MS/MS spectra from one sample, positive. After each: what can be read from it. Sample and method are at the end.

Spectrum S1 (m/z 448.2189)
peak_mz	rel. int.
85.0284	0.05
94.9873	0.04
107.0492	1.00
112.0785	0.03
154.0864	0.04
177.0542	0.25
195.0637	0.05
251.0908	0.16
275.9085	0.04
Fragments with one fitting formula: 107.0492 C7H7O+, 85.0284 C4H5O2+. tR 1.9 min.

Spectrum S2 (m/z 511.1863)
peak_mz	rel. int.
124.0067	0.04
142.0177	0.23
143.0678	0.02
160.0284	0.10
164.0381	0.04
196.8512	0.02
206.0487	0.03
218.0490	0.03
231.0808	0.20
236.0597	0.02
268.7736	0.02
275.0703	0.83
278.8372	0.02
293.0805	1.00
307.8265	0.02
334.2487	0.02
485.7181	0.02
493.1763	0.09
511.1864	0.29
Candidate ion formulas, none certain: C28H32O7P+ (82% of fragment height). Under C28H32O7P+: peaks explained: 493.1763 C28H30O6P+, 293.0805 C18H13O4+, 275.0703 C18H11O3+, 231.0808 C17H11O+. tR 1.2 min.

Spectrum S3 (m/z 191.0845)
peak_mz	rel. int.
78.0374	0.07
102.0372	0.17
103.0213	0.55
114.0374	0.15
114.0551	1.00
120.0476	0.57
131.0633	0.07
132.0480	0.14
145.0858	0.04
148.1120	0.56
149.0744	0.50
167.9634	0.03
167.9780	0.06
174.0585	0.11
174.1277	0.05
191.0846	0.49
Ion C7H15N2O2S+, likely [M+H]+ of C7H14N2O2S; structure open. (p = 0.89). tR 2.0 min.
Peaks:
- 191.0846 C7H15N2O2S+ (precursor)
- 174.0585 C7H12NO2S+ (NH3 lost)
- 149.0744 C5H13N2OS+ (C2H2O lost)
- 132.0480 C5H10NOS+ (C2H5NO lost)
- 131.0633 C5H11N2S+ (C2H4O2 lost)
- 120.0476 C4H10NOS+ (C3H5NO lost)
- 114.0551 C5H8NO2+ (C2H7NS lost)
- 114.0374 C5H8NS+ (C2H7NO2 lost)
- 103.0213 C4H7OS+ (C3H8N2O lost)
- 102.0372 C4H8NS+ (C3H7NO2 lost)
- 78.0374 C2H8NS+
Candidates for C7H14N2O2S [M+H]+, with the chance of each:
- 38% S-[2-(3-aminopropanoylamino)ethyl] ethanethioate, CC(=O)SCCNC(=O)CCN
- 4% CC(=O)NCCC(=O)SCCN (in silico)
- 58% not listed

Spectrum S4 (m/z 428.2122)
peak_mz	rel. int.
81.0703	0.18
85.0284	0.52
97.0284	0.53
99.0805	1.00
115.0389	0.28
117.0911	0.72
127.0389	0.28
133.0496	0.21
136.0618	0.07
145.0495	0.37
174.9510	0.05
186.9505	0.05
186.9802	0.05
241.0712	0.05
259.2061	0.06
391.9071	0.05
Ion C17H34NO11+, likely [M+NH4]+ of C17H30O11; structure open. A better scan would help confirm this. (p = 0.92). tR 1.4 min.
Peaks:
- 145.0495 C6H9O4+
- 133.0496 C5H9O4+
- 127.0389 C6H7O3+
- 117.0911 C6H13O2+
- 115.0389 C5H7O3+
- 99.0805 C6H11O+
- 97.0284 C5H5O2+
- 85.0284 C4H5O2+
- 81.0703 C6H9+

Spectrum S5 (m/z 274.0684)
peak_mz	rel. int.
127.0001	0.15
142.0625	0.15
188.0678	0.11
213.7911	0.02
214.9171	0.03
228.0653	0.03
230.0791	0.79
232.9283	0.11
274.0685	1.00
Likely n-carboxyacetyl-d-phenylalanine, O=C(O)CC(=O)NC(Cc1ccccc1)C(=O)O (C12H13NO5, [M+Na]+). (p = 0.76). tR 2.2 min.
Peaks:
- 274.0685 C12H13NNaO5+ (precursor)
- 230.0791 C11H13NNaO3+ (CO2 lost)
- 188.0678 C9H11NNaO2+ (C3H2O3 lost)
- 142.0625 C8H9NNa+
- 127.0001 C3H4NaO4+
Candidates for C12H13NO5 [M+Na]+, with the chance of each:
- 76% n-carboxyacetyl-d-phenylalanine, O=C(O)CC(=O)NC(Cc1ccccc1)C(=O)O
- 24% not listed

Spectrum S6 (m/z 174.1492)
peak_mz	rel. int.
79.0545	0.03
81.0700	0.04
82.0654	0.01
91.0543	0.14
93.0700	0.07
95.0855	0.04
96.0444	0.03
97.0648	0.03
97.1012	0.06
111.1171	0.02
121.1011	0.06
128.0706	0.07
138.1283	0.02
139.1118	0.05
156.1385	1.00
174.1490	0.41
[M+H]+ of C9H19NO2; best candidate, uncertain: 9-aminononanoic acid, NCCCCCCCCC(=O)O. (p = 0.64). tR 1.8 min.
Peaks:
- 174.1490 C9H20NO2+ (precursor)
- 156.1385 C9H18NO+ (H2O lost)
- 139.1118 C9H15O+ (H2O + NH3 lost)
- 121.1011 C9H13+ (2 H2O + NH3 lost)
- 97.1012 C7H13+ (C2H7NO2 lost)
- 93.0700 C7H9+ (C2H11NO2 lost)
- 91.0543 C7H7+ (C2H13NO2 lost)
- 81.0700 C6H9+ (C3H11NO2 lost)
Candidates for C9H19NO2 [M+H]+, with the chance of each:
- 64% 9-aminononanoic acid, NCCCCCCCCC(=O)O
- 36% not listed

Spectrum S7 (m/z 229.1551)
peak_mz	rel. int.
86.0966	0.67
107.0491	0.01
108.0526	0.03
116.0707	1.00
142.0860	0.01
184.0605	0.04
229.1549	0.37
Tentatively H-Ile-Pro-OH, CCC(C)C(N)C(=O)N1CCCC1C(=O)O or a related isomer (C11H20N2O3, [M+H]+). (p = 0.55). tR 0.7 min.
Peaks:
- 229.1549 C11H21N2O3+ (precursor)
- 116.0707 C5H10NO2+
- 86.0966 C5H12N+
Candidates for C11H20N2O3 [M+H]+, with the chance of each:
- 23% H-Ile-Pro-OH, CCC(C)C(N)C(=O)N1CCCC1C(=O)O
- 8% Leucylproline, CC(C)CC(N)C(=O)N1CCCC1C(=O)O
- 69% not listed

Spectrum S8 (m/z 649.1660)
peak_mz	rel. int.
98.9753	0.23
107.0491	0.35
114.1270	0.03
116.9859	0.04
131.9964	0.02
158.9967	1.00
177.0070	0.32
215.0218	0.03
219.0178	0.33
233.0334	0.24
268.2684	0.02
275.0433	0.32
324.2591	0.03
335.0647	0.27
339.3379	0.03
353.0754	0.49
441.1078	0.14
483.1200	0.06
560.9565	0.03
Candidate ion formulas, none certain: C23H39O17P2+ (86% of fragment height). Fragments with one fitting formula: 107.0491 C7H7O+. tR 1.4 min.

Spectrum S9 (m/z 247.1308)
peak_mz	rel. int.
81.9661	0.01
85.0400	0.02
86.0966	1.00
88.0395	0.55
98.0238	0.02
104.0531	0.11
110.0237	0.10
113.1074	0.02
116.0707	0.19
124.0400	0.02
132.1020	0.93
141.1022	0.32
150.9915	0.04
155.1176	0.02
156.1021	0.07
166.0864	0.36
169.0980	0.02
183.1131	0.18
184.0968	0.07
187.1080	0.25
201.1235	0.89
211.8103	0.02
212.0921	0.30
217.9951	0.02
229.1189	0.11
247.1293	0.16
Tentatively aspartylleucine, CC(C)CC(NC(=O)C(N)CC(=O)O)C(=O)O or a related isomer (C10H18N2O5, [M+H]+). Likely class: Carboxylic acids and derivatives. (p = 0.65). tR 0.7 min.
Peaks:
- 247.1293 C10H19N2O5+ (precursor)
- 229.1189 C10H17N2O4+ (H2O lost)
- 212.0921 C10H14NO4+ (H2O + NH3 lost)
- 201.1235 C9H17N2O3+ (CH2O2 lost)
- 187.1080 C8H15N2O3+ (C2H4O2 lost)
- 184.0968 C9H14NO3+ (CH5NO2 lost)
- 183.1131 C9H15N2O2+ (CH2O2 + H2O lost)
- 166.0864 C9H12NO2+ (CH7NO3 lost)
- 156.1021 C8H14NO2+ (C2H5NO3 lost)
- 141.1022 C7H13N2O+
- 132.1020 C6H14NO2+
- 116.0707 C5H10NO2+
- 110.0237 C5H4NO2+
- 88.0395 C3H6NO2+
- 86.0966 C5H12N+
Candidates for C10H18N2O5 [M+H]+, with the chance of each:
- 65% aspartylleucine, CC(C)CC(NC(=O)C(N)CC(=O)O)C(=O)O
- 8% Asp-Ile, CCC(C)C(NC(=O)C(N)CC(=O)O)C(=O)O
- 27% not listed

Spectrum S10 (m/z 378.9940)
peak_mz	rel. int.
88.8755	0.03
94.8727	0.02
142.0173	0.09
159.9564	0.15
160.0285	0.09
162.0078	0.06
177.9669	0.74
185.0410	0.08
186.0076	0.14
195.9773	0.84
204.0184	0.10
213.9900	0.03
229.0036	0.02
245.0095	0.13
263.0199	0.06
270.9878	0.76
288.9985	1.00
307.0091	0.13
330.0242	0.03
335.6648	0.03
Candidate ion formulas, none certain: C9H13KN2O10P+ (92% of fragment height). tR 1.9 min.

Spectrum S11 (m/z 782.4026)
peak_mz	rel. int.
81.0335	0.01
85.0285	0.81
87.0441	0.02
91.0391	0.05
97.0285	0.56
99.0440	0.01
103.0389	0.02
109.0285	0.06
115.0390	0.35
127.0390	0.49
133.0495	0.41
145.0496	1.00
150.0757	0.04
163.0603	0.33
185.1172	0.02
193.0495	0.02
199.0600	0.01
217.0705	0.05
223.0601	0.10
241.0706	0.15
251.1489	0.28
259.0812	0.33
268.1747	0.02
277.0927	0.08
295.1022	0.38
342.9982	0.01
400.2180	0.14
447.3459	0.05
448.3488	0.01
Ion C32H64NO20+, likely [2M+NH4]+ of C16H30O10; structure open. Likely class: Fatty Acyls. Another ion of the same compound would help confirm this. (p = 0.90). tR 2.0 min.
Peaks:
- 400.2180 C16H34NO10+
- 295.1022 C11H19O9+
- 277.0927 C11H17O8+
- 259.0812 C11H15O7+
- 251.1489 C11H23O6+
- 241.0706 C11H13O6+
- 223.0601 C11H11O5+
- 217.0705 C9H13O6+
- 163.0603 C6H11O5+
- 150.0757 C5H12NO4+
- 145.0496 C6H9O4+
- 133.0495 C5H9O4+
- 127.0390 C6H7O3+
- 115.0390 C5H7O3+
- 109.0285 C6H5O2+
- 97.0285 C5H5O2+
- 91.0391 C3H7O3+
- 85.0285 C4H5O2+

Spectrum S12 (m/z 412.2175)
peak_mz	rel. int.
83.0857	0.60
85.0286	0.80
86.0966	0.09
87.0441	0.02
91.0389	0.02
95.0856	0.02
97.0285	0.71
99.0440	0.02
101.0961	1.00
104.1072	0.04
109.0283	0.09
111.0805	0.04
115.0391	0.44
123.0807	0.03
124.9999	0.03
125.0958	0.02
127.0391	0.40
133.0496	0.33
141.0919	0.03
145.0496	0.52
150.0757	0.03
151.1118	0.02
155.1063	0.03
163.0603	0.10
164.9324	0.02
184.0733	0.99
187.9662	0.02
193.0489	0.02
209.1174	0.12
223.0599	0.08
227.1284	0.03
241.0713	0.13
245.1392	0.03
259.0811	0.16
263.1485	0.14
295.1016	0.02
Fragments with one fitting formula: 163.0603 C6H11O5+, 127.0391 C6H7O3+, 115.0391 C5H7O3+, 101.0961 C6H13O+, 97.0285 C5H5O2+, 86.0966 C5H12N+, 85.0286 C4H5O2+, 83.0857 C6H11+. tR 2.1 min.

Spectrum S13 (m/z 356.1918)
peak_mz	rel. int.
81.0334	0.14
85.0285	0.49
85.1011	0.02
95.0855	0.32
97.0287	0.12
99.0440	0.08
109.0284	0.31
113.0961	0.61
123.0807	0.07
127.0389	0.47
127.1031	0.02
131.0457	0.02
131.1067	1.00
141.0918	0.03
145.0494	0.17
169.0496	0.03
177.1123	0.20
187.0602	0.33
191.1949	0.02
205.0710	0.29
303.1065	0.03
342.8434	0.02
Ion C14H30NO9+, likely [M+NH4]+ of C14H26O9; structure open. A better scan would help confirm this. (p = 0.90). tR 2.1 min.
Peaks:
- 187.0602 C8H11O5+
- 177.1123 C8H17O4+
- 145.0494 C6H9O4+
- 131.1067 C7H15O2+
- 127.0389 C6H7O3+
- 123.0807 C8H11O+
- 113.0961 C7H13O+
- 109.0284 C6H5O2+
- 99.0440 C5H7O2+
- 97.0287 C5H5O2+
- 95.0855 C7H11+
- 85.0285 C4H5O2+
- 81.0334 C5H5O+

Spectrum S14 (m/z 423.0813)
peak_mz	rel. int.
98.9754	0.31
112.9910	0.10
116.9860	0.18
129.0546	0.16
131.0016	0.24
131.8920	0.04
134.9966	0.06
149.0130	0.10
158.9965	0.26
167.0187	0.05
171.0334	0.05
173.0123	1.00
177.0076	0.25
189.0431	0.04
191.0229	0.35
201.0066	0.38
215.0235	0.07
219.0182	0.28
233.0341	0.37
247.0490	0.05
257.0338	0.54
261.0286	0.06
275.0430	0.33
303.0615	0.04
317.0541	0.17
Likely metal adduct ion. (p = 0.66). tR 0.9 min.

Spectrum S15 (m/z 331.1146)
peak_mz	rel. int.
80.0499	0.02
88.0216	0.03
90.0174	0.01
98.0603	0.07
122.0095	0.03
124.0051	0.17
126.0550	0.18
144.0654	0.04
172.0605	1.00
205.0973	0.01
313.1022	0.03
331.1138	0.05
Candidate ion formulas, none certain: C13H19N2O8+ (73% of fragment height). The first would be C13H18N2O8 as [M+H]+. Under C13H19N2O8+: main product ions: 172.0605 C7H10NO4+, 126.0550 C6H8NO2+, 98.0603 C5H8NO+. tR 0.7 min.

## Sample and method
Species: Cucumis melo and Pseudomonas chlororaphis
Instrument: Q Exactive
Study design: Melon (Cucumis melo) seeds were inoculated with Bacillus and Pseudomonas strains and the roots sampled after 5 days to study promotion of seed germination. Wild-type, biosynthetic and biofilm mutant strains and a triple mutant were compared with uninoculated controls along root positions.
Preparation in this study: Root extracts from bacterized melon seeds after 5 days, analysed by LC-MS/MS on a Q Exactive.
Setting: root position: extremo
Time: 5 days
Strain: 3610
Material: seed root
Study: Bacterized roots 3
